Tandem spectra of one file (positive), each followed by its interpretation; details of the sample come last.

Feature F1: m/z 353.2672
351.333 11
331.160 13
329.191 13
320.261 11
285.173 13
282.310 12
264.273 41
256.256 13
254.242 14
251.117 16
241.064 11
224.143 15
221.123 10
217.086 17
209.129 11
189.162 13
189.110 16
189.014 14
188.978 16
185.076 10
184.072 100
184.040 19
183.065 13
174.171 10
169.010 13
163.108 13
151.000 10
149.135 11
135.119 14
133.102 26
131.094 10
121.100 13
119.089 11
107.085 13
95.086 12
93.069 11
Low-mass fragments fit 174.171 C7H20N5+, 121.100 C9H13+, 107.085 C8H11+, 95.086 C7H11+, 93.069 C7H9+. No confident formula. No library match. Elutes at 7.6 min.

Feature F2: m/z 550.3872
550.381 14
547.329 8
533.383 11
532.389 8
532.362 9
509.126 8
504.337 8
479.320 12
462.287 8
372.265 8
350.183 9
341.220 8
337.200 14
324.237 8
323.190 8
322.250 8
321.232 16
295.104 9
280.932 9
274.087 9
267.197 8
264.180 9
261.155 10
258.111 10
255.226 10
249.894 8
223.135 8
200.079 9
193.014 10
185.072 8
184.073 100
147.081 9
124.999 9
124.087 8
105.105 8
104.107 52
Low-mass fragments fit 104.107 C5H14NO+. No confident formula. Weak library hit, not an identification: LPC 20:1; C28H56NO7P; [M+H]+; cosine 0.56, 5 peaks. Elutes at 7.4 min.

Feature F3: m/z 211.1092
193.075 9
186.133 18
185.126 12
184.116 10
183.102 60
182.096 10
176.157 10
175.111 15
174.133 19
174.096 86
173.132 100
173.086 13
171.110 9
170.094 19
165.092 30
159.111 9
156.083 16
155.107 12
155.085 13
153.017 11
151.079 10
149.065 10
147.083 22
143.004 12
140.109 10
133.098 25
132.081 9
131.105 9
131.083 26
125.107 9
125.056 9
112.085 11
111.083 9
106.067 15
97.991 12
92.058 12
Low-mass fragments fit 155.085 C12H11+, 125.107 C7H13N2+. No confident formula. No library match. Elutes at 7.3 min.

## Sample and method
Sample origin: Homo sapiens
Mass spectrometer: maXis
Dose: pH 6.5
Treatment: culture in medium at set pH
Material: cystic fibrosis sputum
Clinical group: cystic fibrosis
Study: WinCF pH Experiment Dec 2015
